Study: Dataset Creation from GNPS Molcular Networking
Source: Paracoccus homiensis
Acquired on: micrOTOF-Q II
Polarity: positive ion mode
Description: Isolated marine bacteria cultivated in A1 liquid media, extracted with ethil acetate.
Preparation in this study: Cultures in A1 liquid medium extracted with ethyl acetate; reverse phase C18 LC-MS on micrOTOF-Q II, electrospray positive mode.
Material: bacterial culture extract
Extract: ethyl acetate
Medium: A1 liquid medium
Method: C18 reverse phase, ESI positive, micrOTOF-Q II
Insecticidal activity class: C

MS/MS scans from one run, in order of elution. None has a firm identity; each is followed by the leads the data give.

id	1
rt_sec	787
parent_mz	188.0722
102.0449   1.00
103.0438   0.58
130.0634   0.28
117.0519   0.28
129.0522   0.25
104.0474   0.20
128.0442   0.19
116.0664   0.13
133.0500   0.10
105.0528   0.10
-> Ion formula probably C11H10NO2+. This scan alone may not settle the call. Some main peaks are unassigned, so the spectrum may be mixed.

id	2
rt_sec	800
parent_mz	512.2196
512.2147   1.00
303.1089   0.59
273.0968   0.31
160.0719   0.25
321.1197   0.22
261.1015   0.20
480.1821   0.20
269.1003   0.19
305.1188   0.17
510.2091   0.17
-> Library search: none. No formula scored well.

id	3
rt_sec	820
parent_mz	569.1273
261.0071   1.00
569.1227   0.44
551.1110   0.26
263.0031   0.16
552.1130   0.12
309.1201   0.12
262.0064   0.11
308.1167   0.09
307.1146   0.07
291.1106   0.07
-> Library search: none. Formula candidates: C23H25N2O15+ (score 0.24, explains 84%). Neutral losses: H2O to 551.1110.

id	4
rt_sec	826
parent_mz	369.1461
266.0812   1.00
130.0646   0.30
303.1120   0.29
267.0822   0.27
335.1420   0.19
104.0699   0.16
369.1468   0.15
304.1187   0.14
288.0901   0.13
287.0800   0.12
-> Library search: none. No formula scored well. Small ions: 130.0646 C9H8N+, 104.0699 C4H10NO2+.

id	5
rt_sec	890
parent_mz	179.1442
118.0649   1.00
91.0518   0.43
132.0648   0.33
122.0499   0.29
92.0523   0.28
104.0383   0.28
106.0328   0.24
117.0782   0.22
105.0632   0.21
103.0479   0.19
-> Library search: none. No formula scored well.

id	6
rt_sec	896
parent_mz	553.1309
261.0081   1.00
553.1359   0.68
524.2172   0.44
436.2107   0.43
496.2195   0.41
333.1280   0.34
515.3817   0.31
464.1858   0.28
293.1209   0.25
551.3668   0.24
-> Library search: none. No formula scored well.

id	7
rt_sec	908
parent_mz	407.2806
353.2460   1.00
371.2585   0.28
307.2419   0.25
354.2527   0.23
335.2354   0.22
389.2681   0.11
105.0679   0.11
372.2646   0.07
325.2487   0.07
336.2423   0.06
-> [M+H]+ of C24H38O5; best candidate, uncertain: 3-alpha-7-beta-12-keto, CC(CCC(=O)O)C1CCC2C3C(O)CC4CC(O)CCC4(C)C3CC(=O)C12C. Estimated probability 0.63.
Fragment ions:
- 389.2681 C24H37O4+
- 371.2585 C24H35O3+
- 354.2527 C24H34O2+•
- 353.2460 C24H33O2+
- 335.2354 C24H31O+
- 307.2419 C23H31+
Chance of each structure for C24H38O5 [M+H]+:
- 0.63 3-alpha-7-beta-12-keto, CC(CCC(=O)O)C1CCC2C3C(O)CC4CC(O)CCC4(C)C3CC(=O)C12C
- 0.04 3alpha,12beta-Dihydroxy-11-oxo-5beta-cholan-24-oic Acid, CC(CCC(=O)O)C1CCC2C3CCC4CC(O)CCC4(C)C3C(=O)C(O)C12C
- 0.03 3alpha,9alpha-Dihydroxy-11-oxo-5beta-cholan-24-oic Acid, CC(CCC(=O)O)C1CCC2C3CCC4CC(O)CCC4(C)C3(O)C(=O)CC12C
- 0.03 CC(CCC(=O)O)C1CCC2C3C(O)C(=O)C4CC(O)CCC4(C)C3CCC12C
- 0.27 not listed

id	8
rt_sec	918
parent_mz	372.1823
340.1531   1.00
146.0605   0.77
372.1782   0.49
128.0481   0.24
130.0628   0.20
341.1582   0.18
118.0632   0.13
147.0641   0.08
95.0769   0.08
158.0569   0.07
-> C21H26NO5+; most likely C21H25NO5 as [M+H]+. No structure assigned. Estimated probability 0.77.
Fragment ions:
- 340.1531 C20H22NO4+
- 128.0481 C9H6N+

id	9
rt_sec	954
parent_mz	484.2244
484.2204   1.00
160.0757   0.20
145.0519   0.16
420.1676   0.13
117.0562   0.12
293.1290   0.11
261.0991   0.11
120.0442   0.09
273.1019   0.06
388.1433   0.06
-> Ion formula probably C29H30N3O4+. Estimated probability 0.51.
Fragment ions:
- 484.2204 C29H30N3O4+ precursor
- 420.1676 C27H22N3O2+
- 388.1433 C26H18N3O+
- 293.1290 C18H17N2O2+
- 273.1019 C18H13N2O+
- 261.0991 C14H15NO4+•
- 160.0757 C10H10NO+
- 145.0519 C9H7NO+•
- 120.0442 C7H6NO+
- 117.0562 C8H7N+•

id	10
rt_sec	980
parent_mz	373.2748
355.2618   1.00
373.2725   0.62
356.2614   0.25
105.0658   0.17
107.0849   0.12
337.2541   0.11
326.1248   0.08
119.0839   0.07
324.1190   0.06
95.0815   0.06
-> C24H37O3+; most likely C24H36O3 as [M+H]+. No structure assigned. Estimated probability 0.80.
Fragment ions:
- 373.2725 C24H37O3+ precursor
- 355.2618 C24H35O2+
- 119.0839 C9H11+
- 107.0849 C8H11+

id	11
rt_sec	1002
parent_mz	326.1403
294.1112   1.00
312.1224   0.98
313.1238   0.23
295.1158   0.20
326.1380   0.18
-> C19H20NO4+; most likely C19H19NO4 as [M+H]+. No structure assigned. Estimated probability 0.84.
Fragment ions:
- 326.1380 C19H20NO4+ precursor
- 312.1224 C18H18NO4+
- 294.1112 C18H16NO3+

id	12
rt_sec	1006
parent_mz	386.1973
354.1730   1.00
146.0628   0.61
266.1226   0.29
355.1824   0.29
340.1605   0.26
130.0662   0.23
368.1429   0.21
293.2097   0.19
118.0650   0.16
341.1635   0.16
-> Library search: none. No formula scored well. Small ions: 118.0650 C8H8N+.

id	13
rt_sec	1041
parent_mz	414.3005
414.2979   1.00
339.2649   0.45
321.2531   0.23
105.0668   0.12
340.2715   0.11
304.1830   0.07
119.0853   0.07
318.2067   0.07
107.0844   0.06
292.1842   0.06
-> Ion formula C26H40NO3+; adduct and structure open. Possibly formed in the source.

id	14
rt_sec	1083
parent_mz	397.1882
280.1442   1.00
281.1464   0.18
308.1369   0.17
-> [M+H]+ of C21H24N4O4; a weak lead is CC(C)CC(NC(=O)c1cc2c(cn1)[nH]c1ccccc12)C(=O)NC(C)C(=O)O or something close to it. Estimated probability 0.51.
Fragment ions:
- 308.1369 C18H18N3O2+
- 280.1442 C17H18N3O+
Chance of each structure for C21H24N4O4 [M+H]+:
- 0.18 CC(C)CC(NC(=O)c1cc2c(cn1)[nH]c1ccccc12)C(=O)NC(C)C(=O)O
- 0.11 CCC(C)C(NC(=O)c1cc2c(cn1)[nH]c1ccccc12)C(=O)NC(C)C(=O)O
- 0.71 not listed

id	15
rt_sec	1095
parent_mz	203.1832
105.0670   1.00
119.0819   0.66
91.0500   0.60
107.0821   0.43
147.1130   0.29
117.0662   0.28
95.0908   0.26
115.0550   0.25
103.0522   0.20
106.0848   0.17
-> Ion formula probably C12H27S+. Some main peaks are unassigned, so the spectrum may be mixed.

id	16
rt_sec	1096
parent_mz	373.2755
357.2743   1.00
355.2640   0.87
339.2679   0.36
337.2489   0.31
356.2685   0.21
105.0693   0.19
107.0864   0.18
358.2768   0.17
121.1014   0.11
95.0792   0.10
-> Ion formula C24H37O3+; adduct and structure open. This scan alone may not settle the call.

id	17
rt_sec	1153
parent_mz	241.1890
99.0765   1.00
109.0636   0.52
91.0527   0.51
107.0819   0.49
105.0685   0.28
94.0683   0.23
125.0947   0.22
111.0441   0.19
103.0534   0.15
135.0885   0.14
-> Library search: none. No formula scored well.

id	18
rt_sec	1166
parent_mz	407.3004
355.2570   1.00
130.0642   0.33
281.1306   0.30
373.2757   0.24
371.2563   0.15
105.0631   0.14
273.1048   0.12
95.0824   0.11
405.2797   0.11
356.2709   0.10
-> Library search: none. No formula scored well. Small ions: 130.0642 C9H8N+.

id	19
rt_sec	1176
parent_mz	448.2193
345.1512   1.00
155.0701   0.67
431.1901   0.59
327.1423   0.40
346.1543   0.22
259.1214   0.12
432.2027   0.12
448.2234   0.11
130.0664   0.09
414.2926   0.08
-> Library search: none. No formula scored well. Neutral losses: NH3 to 431.1901. Small ions: 155.0701 C8H11O3+.

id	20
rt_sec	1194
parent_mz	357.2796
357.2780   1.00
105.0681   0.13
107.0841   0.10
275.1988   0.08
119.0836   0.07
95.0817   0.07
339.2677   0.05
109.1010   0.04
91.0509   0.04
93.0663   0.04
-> Ion formula C24H37O2+; adduct and structure open. Possibly formed in the source.

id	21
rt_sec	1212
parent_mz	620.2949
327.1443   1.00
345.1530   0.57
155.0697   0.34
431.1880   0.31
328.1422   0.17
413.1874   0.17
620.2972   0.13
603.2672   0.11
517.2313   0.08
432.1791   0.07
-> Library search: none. No formula scored well.

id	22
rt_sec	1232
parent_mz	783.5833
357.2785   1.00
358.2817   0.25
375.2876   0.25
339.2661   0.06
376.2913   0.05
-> [M+H]+ of C48H78O8; a weak lead is CC(CCC(=O)O)C1CCC2C3C(O)CC4CC(OC(=O)CCC(C)C5CCC6C7C(O)CC8CC(O)CCC8(C)C7CC(O)C56C)CCC4(C)C3CCC12C or something close to it. Estimated probability 0.51.
Fragment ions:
- 375.2876 C24H39O3+
- 357.2785 C24H37O2+
- 339.2661 C24H35O+
Chance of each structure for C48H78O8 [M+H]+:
- 0.34 CC(CCC(=O)O)C1CCC2C3C(O)CC4CC(OC(=O)CCC(C)C5CCC6C7C(O)CC8CC(O)CCC8(C)C7CC(O)C56C)CCC4(C)C3CCC12C
- 0.10 CC(CCC(=O)OC1CCC2(C)C(C1)CC(O)C1C2CC(O)C2(C)C(C(C)CCC(=O)O)CCC12)C1CCC2C3CCC4CC(O)CCC4(C)C3CC(O)C12C
- 0.07 CC(CCC(=O)OC1CCC2(C)C(C1)CC(O)C1C2CC(O)C2(C)C(C(C)CCC(=O)O)CCC12)C1CCC2C3C(O)CC4CC(O)CCC4(C)C3CCC12C
- 0.49 not listed

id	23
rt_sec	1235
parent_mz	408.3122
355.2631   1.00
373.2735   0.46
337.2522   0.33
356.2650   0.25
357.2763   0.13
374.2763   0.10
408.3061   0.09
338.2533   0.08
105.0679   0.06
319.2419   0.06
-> [M+NH4]+ of C24H38O4; a weak lead is 7alpha-hydroxy-3-oxo-5beta-cholan-24-oate, CC(CCC(=O)O)C1CCC2C3C(O)CC4CC(=O)CCC4(C)C3CCC12C or something close to it. Estimated probability 0.67.
Fragment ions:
- 408.3061 C24H42NO4+ precursor
- 373.2735 C24H37O3+
- 355.2631 C24H35O2+
- 337.2522 C24H33O+
- 319.2419 C24H31+
Chance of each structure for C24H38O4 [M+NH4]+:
- 0.40 7alpha-hydroxy-3-oxo-5beta-cholan-24-oate, CC(CCC(=O)O)C1CCC2C3C(O)CC4CC(=O)CCC4(C)C3CCC12C
- 0.24 12alpha-hydroxy-3-oxo-5beta-cholan-24-oate, CC(CCC(=O)O)C1CCC2C3CCC4CC(=O)CCC4(C)C3CC(O)C12C
- 0.06 3beta-Hydroxy-11-oxo-5beta-cholan-24-oic Acid, CC(CCC(=O)O)C1CCC2C3CCC4CC(O)CCC4(C)C3C(=O)CC12C
- 0.05 CC(CCC(=O)O)C1CCC2C3CC(=O)C4CC(O)CCC4(C)C3CCC12C
- 0.25 not listed

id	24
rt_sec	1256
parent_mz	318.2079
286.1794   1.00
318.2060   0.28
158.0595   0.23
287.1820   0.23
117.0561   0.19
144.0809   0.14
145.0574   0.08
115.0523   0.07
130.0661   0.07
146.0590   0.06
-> Ion formula probably C19H28NO3+. Estimated probability 0.79.
Fragment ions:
- 318.2060 C19H28NO3+ precursor
- 286.1794 C18H24NO2+
- 158.0595 C10H8NO+
- 146.0590 C9H8NO+
- 144.0809 C10H10N+
- 117.0561 C8H7N+•

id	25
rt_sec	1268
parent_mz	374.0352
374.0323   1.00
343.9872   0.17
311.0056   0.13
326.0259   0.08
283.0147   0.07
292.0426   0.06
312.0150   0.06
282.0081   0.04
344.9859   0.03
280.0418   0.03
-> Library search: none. Formula candidates: C12H17NNaO7S2+ (score 0.12, explains 82%).

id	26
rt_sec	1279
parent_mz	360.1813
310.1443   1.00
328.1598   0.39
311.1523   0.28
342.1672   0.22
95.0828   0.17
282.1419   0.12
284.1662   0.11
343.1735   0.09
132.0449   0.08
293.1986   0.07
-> Ion formula probably C20H26NO5+. This scan alone may not settle the call. Estimated probability 0.84.
Fragment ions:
- 342.1672 C20H24NO4+
- 310.1443 C19H20NO3+

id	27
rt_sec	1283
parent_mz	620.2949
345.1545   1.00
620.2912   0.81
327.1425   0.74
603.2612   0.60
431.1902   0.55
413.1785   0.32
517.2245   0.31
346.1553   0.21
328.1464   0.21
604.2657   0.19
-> [M+NH4]+ of C28H42O14; best candidate, uncertain: CC1CC(=O)OC(C)CC(=O)OC(C)CC(=O)OC(C)CC(=O)OC(C)CC(=O)OC(C)CC(=O)OC(C)CC(=O)O1. Estimated probability 0.64.
Fragment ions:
- 620.2912 C28H46NO14+ precursor
- 603.2612 C28H43O14+
- 517.2245 C24H37O12+
- 431.1902 C20H31O10+
- 413.1785 C20H29O9+
- 345.1545 C16H25O8+
- 327.1425 C16H23O7+
Chance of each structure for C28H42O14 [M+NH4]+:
- 0.64 CC1CC(=O)OC(C)CC(=O)OC(C)CC(=O)OC(C)CC(=O)OC(C)CC(=O)OC(C)CC(=O)OC(C)CC(=O)O1
- 0.04 CCC1OC(=O)C(CC)OC(=O)C(CC)OC(=O)C(CC)OC(=O)C(CC)OC(=O)C(CC)OC(=O)C(CC)OC1=O
- 0.32 not listed

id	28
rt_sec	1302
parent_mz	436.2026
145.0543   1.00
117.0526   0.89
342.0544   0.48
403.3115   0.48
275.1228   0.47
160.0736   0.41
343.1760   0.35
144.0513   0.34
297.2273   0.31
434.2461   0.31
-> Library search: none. No formula scored well.

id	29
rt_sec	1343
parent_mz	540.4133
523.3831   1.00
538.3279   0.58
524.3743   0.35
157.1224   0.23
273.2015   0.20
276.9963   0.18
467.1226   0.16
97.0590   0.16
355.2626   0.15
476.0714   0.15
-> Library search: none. No formula scored well. Neutral losses: NH3 to 523.3831. Small ions: 157.1224 C9H17O2+.

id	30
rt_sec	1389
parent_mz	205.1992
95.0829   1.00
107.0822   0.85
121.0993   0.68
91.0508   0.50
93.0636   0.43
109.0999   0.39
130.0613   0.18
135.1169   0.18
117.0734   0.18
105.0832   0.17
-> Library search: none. No formula scored well.
